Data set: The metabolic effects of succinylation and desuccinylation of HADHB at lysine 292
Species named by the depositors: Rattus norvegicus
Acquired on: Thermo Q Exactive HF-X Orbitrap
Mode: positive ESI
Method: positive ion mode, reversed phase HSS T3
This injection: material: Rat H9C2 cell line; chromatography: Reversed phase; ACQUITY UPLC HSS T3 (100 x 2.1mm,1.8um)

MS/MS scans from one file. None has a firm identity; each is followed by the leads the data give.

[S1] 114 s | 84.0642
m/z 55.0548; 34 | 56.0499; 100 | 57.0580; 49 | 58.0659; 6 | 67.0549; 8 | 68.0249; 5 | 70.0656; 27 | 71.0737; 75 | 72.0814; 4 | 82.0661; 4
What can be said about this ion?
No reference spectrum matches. No confident formula.

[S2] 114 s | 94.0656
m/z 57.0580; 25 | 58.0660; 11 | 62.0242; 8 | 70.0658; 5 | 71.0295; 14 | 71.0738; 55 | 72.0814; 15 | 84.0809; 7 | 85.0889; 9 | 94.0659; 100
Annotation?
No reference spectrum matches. No confident formula.

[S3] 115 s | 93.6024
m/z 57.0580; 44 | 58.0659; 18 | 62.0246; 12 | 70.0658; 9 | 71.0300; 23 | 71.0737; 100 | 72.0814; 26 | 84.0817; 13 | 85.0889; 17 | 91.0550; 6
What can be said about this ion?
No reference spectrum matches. No confident formula.

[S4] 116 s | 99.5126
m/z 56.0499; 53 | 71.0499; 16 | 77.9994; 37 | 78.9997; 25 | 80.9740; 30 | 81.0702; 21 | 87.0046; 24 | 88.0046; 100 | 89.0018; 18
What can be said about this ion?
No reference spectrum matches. No confident formula.

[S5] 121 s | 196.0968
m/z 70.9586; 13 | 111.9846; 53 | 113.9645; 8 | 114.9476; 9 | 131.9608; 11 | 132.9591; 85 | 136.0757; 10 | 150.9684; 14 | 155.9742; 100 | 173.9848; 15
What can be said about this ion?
Ion C10H14NO3+, likely [M+H]+ of C10H13NO3; structure open. Some main peaks are unassigned, so the spectrum may be mixed.

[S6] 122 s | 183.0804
m/z 86.0969; 9 | 95.0498; 7 [C6H7O+ (C7H4 lost)] | 98.9849; 3 | 105.0338; 100 [C7H5O+ (C6H6 lost)] | 106.0371; 3 | 118.9682; 2 | 124.0757; 22 | 125.0006; 6 | 166.0871; 3 | 183.0796; 20 [C13H11O+ (precursor)]
What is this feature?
Tentatively Benzophenone, O=C(c1ccccc1)c1ccccc1 (C13H10O, [M+H]+). This spectrum alone may not be enough to confirm it.
Structure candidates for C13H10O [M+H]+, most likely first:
- 0.62 Benzophenone, O=C(c1ccccc1)c1ccccc1
- 0.38 something else

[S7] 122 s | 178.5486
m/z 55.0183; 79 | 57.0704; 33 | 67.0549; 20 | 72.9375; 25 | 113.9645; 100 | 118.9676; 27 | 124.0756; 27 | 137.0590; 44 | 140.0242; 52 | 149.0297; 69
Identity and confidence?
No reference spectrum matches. No confident formula.

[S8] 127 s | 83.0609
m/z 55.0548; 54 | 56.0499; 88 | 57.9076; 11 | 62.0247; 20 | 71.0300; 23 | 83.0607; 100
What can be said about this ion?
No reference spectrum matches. No confident formula. Precursor loses HCN to 56.0499. Fragments with one fitting formula: 56.0499 C3H6N+, 55.0548 C4H7+.

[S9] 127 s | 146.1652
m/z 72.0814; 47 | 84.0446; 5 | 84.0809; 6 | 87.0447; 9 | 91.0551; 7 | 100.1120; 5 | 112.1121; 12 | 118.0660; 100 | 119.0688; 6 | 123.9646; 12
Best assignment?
The ion is C7H20N3+. This scan alone may not settle the call. Some main peaks are unassigned, so the spectrum may be mixed.

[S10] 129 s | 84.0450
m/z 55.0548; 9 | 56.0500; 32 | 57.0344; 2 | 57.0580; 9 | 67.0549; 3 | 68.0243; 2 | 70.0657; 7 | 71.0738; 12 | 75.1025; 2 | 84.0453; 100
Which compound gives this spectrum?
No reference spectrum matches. No confident formula. Precursor loses CO to 56.0500. Fragments with one fitting formula: 68.0243 C2H2N3+, 56.0500 C3H6N+.

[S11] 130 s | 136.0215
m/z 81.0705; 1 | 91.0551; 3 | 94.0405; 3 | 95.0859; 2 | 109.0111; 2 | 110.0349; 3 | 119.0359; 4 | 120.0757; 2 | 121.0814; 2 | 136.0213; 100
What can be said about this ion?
Best ion formula, uncertain: C7H6NS+. This spectrum alone may not be enough to confirm it.

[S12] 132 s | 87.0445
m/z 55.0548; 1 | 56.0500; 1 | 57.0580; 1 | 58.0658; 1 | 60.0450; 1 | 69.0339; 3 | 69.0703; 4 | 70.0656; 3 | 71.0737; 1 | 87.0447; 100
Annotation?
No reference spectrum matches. No confident formula. Precursor loses H2O to 69.0339. Fragments with one fitting formula: 69.0339 C4H5O+, 55.0548 C4H7+.

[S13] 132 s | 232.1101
m/z 72.0813; 58 [C4H10N+] | 85.0290; 100 [C4H5O2+] | 86.0970; 51 | 96.0062; 14 | 131.9300; 13 | 132.9591; 21 | 149.9407; 10 | 191.9355; 20 | 191.9724; 16 | 232.1125; 34
What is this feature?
Best ion formula, uncertain: C12H14N3O2+.

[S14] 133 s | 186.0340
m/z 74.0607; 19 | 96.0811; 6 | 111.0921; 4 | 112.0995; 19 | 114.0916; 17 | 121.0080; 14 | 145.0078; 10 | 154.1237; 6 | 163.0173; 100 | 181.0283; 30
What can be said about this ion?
Likely metal adduct ion.

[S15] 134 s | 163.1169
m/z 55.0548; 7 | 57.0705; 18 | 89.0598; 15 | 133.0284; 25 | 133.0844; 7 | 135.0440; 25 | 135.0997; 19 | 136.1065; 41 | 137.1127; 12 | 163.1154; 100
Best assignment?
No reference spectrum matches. No confident formula. Precursor loses HCN to 136.1065. Fragments with one fitting formula: 57.0705 C4H9+.

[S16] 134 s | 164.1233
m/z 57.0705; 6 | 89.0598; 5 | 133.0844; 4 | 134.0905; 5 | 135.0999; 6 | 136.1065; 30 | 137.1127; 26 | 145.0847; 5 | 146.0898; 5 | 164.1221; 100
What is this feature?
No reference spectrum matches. No confident formula. Precursor loses HCN to 137.1127. Fragments with one fitting formula: 57.0705 C4H9+.

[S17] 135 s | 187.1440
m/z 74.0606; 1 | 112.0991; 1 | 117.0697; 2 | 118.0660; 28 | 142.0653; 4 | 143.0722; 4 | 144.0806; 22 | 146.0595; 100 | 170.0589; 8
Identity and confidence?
The ion is C9H19N2O2+. This ion alone may not settle the call. Some main peaks are unassigned, so the spectrum may be mixed.

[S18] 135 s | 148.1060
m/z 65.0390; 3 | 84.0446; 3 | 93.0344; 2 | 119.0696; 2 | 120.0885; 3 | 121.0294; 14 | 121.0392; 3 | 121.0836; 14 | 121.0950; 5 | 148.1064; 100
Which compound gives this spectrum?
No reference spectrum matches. No confident formula. Precursor loses HCN to 121.0950.

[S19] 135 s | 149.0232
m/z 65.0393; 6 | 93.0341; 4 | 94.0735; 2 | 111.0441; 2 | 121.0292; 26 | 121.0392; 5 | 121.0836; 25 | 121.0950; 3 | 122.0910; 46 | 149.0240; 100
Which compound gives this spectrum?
The ion is C8H5O3+. Possibly formed in the source.

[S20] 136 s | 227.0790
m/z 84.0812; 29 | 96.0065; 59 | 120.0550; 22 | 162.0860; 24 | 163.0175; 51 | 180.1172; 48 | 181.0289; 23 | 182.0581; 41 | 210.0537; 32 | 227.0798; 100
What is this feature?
The ion is C11H12N2NaO2+. This ion alone may not settle the call.

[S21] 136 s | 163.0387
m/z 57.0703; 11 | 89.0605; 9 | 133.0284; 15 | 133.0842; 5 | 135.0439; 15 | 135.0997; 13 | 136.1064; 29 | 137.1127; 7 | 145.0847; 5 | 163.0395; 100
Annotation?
Ion C9H7O3+, likely [M+H]+ of C9H6O3; structure open.

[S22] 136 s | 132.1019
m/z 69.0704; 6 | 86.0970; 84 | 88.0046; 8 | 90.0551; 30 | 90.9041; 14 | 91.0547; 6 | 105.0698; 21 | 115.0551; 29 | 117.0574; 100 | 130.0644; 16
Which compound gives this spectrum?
Best ion formula, uncertain: C6H14NO2+. This ion alone may not settle the call.

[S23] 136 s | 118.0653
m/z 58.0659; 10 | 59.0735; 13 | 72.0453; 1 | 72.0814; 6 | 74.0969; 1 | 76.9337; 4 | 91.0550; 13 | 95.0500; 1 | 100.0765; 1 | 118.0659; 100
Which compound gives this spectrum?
The ion is C8H8N+.

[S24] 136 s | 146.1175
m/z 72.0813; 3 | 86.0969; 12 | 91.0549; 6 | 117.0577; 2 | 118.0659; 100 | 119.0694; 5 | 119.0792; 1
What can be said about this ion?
The ion is C7H16NO2+. Some main peaks are unassigned, so the spectrum may be mixed.

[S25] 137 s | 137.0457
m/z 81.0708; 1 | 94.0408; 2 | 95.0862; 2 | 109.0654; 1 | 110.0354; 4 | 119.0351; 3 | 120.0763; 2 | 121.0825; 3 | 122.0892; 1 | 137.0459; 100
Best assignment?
Ion C5H5N4O+, likely [M+H]+ of C5H4N4O; structure open.

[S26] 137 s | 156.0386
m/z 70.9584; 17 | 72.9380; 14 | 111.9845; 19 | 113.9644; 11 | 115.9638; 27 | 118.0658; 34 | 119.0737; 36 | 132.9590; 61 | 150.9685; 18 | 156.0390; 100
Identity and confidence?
Best ion formula, uncertain: C8H9ClN+. What was isolated is the M+2 isotope of that ion.

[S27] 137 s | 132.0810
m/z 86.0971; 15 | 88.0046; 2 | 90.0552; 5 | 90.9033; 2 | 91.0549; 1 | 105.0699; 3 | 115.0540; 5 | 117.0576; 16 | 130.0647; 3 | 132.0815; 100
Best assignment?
The ion is C9H10N+. Possibly formed in the source.

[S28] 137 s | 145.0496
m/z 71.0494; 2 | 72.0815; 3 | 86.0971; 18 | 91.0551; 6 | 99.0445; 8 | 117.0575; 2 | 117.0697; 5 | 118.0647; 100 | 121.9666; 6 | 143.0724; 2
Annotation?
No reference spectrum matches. No confident formula. Fragments with one fitting formula: 99.0445 C5H7O2+.

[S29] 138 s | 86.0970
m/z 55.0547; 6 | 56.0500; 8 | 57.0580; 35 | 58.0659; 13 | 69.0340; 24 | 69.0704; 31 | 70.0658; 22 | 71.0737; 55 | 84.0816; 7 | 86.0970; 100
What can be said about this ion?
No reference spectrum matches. No confident formula. Precursor loses NH3 to 69.0704, C2H4 to 58.0659, CH5N to 55.0547. Fragments with one fitting formula: 70.0658 C4H8N+, 69.0704 C5H9+, 56.0500 C3H6N+, 55.0547 C4H7+. Possible markers: 70.0658 (proline immonium).

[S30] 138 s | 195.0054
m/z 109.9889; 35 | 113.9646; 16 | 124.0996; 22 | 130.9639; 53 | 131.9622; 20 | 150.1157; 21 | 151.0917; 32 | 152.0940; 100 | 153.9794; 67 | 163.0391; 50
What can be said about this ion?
Likely inorganic or metal-containing ion.

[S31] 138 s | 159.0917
m/z 76.9336; 8 | 115.0549; 2 | 117.0574; 2 | 117.9599; 23 | 130.0660; 12 [C9H8N+ (CH3N lost)] | 132.0812; 56 [C9H10N+ (HCN lost)] | 133.0844; 2 | 135.9699; 3 | 142.0652; 10 [C10H8N+ (NH3 lost)] | 159.0920; 100 [C10H11N2+ (precursor)]
Which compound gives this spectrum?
Ion C10H11N2+, likely [M+H]+ of C10H10N2; structure open.

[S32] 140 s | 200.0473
m/z 118.0659; 6 [C8H8N+ (CH3ClO2 lost)] | 119.0736; 4 | 141.0096; 1 | 154.0414; 100 [C8H9ClN+ (CH2O2 lost)] | 155.0458; 3 | 200.0484; 3 [C9H11ClNO2+ (precursor)]
Identity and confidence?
Tentatively Fenclonine, NC(Cc1ccc(Cl)cc1)C(=O)O (C9H10ClNO2, [M+H]+). This spectrum alone may not be enough to confirm it.
Structure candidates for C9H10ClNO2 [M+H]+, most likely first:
- 0.60 Fenclonine, NC(Cc1ccc(Cl)cc1)C(=O)O
- 0.40 something else

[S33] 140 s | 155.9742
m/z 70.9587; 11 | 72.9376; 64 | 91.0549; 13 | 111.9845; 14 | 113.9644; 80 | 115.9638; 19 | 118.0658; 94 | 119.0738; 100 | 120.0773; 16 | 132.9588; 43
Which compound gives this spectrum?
Likely inorganic or metal-containing ion.

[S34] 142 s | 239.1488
m/z 70.0657; 4 | 84.0817; 3 | 88.0764; 6 | 89.0606; 100 [C4H9O2+] | 112.0992; 2 | 131.1186; 14 | 133.0858; 25 [C6H13O3+] | 152.0372; 3 | 197.9265; 3 | 215.9379; 4
Annotation?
Tentatively pentaethylene glycol, OCCOCCOCCOCCOCCO (C10H22O6, [M+H]+).
Structure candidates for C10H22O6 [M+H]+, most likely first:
- 0.56 pentaethylene glycol, OCCOCCOCCOCCOCCO
- 0.44 something else
